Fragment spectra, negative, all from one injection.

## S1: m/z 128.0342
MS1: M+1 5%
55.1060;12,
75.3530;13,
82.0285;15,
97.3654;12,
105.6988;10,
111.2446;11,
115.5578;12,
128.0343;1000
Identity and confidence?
Ion formula C5H6NO3-; adduct and structure open. This scan alone may not settle the call. Observed at 6.7 min. CE 30.

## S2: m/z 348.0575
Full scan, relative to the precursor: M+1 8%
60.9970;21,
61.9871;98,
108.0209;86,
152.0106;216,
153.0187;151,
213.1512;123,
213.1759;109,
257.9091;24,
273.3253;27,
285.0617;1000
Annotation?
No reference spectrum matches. Formula: undetermined. Observed at 6.7 min. CE 30.

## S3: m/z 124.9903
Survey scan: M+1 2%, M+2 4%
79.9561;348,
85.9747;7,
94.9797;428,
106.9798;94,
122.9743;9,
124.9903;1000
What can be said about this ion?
Reads as inorganic or metal-containing ion. Observed at 6.7 min. CE 30.

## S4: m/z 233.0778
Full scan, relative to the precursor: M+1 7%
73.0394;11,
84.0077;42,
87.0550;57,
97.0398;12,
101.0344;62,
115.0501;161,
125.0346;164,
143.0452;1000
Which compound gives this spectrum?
Tentatively O=CNCC(=O)NC1OC(CO)C(O)C1O (C8H14N2O6, [M-H]-). Observed at 6.8 min. CE 30.
Annotated peaks: 84.0077 = C3H2NO2- | 87.0550 = C3H7N2O- | 101.0344 = C3H5N2O2- | 115.0501 = C4H7N2O2- | 125.0346 = C5H5N2O2- | 143.0452 = C5H7N2O3- (loss of C3H6O3)
Structure candidates for C8H14N2O6 [M-H]-, most likely first: O=CNCC(=O)NC1OC(CO)C(O)C1O 0.54 | NC(=O)CN(C=O)C1OC(CO)C(O)C1O 0.03 | O=CNCC(=O)NC1OCC(O)C(O)C1O (in silico) 0.03 | something else 0.40

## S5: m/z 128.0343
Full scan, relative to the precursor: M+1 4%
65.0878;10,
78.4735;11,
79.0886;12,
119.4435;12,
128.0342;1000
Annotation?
Ion formula probably C5H6NO3-. Possibly formed in the source. Observed at 6.8 min. CE 30.

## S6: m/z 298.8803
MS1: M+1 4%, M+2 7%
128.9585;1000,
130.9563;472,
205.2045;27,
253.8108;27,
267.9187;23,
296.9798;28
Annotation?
Reads as inorganic or metal-containing ion. Observed at 6.8 min. CE 30.

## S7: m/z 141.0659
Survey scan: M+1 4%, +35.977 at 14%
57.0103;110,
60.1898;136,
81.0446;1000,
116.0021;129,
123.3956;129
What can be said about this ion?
Ion formula probably C6H9N2O2-. Observed at 6.8 min. CE 30.
Annotated peaks: 81.0446 = C4H5N2- (loss of C2H4O2)

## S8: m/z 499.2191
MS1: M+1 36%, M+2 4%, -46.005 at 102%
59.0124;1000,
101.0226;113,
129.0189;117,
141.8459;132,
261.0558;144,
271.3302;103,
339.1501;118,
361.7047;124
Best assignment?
Ion formula probably C24H35O11-. This ion alone may not settle the call. Observed at 6.8 min. CE 30.
Annotated peaks: 59.0124 = C2H3O2- | 101.0226 = C4H5O3- | 129.0189 = C5H5O4-

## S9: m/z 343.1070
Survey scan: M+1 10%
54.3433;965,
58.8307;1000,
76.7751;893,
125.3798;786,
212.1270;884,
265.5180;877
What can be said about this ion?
Ion formula probably C12H23O9S-. This scan alone may not settle the call. Some main peaks are unassigned, so the spectrum may be mixed. Observed at 6.8 min. CE 30.

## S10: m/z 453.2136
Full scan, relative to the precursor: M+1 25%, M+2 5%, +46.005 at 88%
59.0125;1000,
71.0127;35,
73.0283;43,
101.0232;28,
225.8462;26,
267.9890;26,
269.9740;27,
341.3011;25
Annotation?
Ion formula probably C23H33O9-. Observed at 6.8 min. CE 30.
Annotated peaks: 59.0125 = C2H3O2- | 73.0283 = C3H5O2-

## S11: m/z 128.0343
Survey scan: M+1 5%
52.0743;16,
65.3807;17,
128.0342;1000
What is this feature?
Ion formula C5H6NO3-; adduct and structure open. This scan alone may not settle the call. Observed at 6.9 min. CE 30.

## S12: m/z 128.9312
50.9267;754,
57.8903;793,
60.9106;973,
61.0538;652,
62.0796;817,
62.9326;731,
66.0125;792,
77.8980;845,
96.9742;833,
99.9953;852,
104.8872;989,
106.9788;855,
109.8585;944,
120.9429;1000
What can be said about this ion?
Reads as inorganic or metal-containing ion. The spectrum may be mixed. Observed at 6.9 min. CE 30.

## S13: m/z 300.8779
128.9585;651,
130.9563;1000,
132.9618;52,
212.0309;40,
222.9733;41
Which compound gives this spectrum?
Reads as inorganic or metal-containing ion. This scan alone may not settle the call. Observed at 6.9 min. CE 30.

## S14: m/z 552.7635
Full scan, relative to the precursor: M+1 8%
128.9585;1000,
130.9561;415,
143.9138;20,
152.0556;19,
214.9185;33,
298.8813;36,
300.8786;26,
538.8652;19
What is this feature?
Reads as inorganic or metal-containing ion. Observed at 6.9 min. CE 30.

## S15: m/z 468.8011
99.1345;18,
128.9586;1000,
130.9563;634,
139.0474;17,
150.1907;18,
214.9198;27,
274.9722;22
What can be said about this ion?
Reads as inorganic or metal-containing ion. This scan alone may not settle the call. Observed at 6.9 min. CE 30.

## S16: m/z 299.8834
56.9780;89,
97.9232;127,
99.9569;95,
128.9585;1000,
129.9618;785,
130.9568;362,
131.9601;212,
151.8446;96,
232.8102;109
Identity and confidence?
Reads as inorganic or metal-containing ion. Observed at 6.9 min. CE 30.

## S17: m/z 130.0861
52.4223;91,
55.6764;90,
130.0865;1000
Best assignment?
Ion formula C6H12NO2-; adduct and structure open. This scan alone may not settle the call. The spectrum may be mixed. Observed at 6.9 min. CE 30.

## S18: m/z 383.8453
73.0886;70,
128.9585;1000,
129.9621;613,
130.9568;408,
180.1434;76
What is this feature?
Reads as inorganic or metal-containing ion. Observed at 7.0 min. CE 30.

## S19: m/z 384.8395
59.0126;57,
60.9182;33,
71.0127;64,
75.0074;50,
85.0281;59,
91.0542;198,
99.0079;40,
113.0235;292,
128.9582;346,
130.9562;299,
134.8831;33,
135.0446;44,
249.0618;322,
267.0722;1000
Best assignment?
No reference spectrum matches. Formula: undetermined. Small ions: 113.0235 C5H5O3-, 75.0074 C2H3O3-, 71.0127 C3H3O2-, 59.0126 C2H3O2-. Possible markers: 113.0235 (hexuronic acid or hexose fragment). Observed at 7.0 min. CE 30.

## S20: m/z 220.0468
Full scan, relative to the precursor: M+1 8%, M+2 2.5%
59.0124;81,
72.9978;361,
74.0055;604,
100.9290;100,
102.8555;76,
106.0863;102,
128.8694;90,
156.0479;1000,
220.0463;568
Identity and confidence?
Ion formula probably C8H14NO2S2-. Observed at 7.0 min. CE 30.
Annotated peaks: 59.0124 = C2H3O2- | 74.0055 = C2H4NS- | 106.0863 = C4H12NO2- | 156.0479 = C7H10NOS- (loss of CH4OS) | 220.0463 = precursor

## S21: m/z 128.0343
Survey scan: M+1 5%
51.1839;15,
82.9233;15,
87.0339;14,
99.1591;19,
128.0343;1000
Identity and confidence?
Ion formula probably C5H6NO3-. This scan alone may not settle the call. Observed at 7.0 min. CE 30.

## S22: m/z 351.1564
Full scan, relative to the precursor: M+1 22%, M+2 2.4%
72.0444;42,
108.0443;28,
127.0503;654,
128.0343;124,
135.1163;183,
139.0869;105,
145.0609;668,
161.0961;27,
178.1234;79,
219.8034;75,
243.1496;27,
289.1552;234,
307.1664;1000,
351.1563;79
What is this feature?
C17H23N2O6-; most likely C17H24N2O6 as [M-H]-. No structure assigned. Observed at 7.0 min. CE 30.
Annotated peaks: 72.0444 = C3H6NO- | 127.0503 = C5H7N2O2- | 128.0343 = C5H6NO3- | 135.1163 = C10H15- | 139.0869 = C7H11N2O- | 145.0609 = C5H9N2O3- | 178.1234 = C11H16NO- | 289.1552 = C16H21N2O3- (loss of CH2O3) | 351.1563 = precursor

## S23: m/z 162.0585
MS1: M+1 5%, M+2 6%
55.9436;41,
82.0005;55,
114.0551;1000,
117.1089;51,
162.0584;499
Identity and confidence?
Ion formula probably C6H10NO4-. What was isolated is the M+2 isotope of that ion. Observed at 7.0 min. CE 30.

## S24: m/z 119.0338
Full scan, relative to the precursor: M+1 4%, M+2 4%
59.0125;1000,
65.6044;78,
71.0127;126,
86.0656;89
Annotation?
Ion formula probably C4H7O4-. This scan alone may not settle the call. Observed at 7.0 min. CE 30.
Annotated peaks: 59.0125 = C2H3O2- (loss of C2H4O2) | 71.0127 = C3H3O2- (loss of CH4O2)

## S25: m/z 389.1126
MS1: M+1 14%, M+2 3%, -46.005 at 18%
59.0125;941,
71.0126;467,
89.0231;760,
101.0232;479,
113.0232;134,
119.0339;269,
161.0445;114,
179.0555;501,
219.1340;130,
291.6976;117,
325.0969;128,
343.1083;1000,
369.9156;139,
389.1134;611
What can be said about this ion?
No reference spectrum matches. Tentative formulas, best first: C22H17N2O5- (score 0.26, explains 86%). Small ions: 113.0232 C5H5O3-, 89.0231 C3H5O3-, 71.0126 C3H3O2-, 59.0125 C2H3O2-. Possible markers: 89.0231 (lactate). Observed at 7.0 min. CE 30.

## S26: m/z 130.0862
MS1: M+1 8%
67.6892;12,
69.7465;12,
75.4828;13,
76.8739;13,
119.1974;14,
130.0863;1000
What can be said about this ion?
Ion formula C6H12NO2-; adduct and structure open. This scan alone may not settle the call. Observed at 7.0 min. CE 30.

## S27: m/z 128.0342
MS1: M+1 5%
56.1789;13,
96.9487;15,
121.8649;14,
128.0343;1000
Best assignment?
Ion formula probably C5H6NO3-. This scan alone may not settle the call. Observed at 7.1 min. CE 30.

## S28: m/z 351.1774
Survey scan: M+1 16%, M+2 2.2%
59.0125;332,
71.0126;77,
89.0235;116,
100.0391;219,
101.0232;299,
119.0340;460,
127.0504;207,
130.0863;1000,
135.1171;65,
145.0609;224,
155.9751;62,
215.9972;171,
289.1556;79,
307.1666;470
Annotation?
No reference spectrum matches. Formula: undetermined. Small ions: 135.1171 C10H15-, 89.0235 C3H5O3-, 71.0126 C3H3O2-, 59.0125 C2H3O2-. Observed at 7.1 min. CE 30.

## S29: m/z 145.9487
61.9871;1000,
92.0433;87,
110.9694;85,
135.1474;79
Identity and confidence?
Reads as inorganic or metal-containing ion. Observed at 7.1 min. CE 30.

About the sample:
Organism or sample type: Arabidopsis thaliana
Mass spectrometer: Thermo Q Exactive HF hybrid Orbitrap
Material: plant tissue
Method: HILIC amide, negative mode
Data set: Arabidopsis Nit1 knockout metabolomics
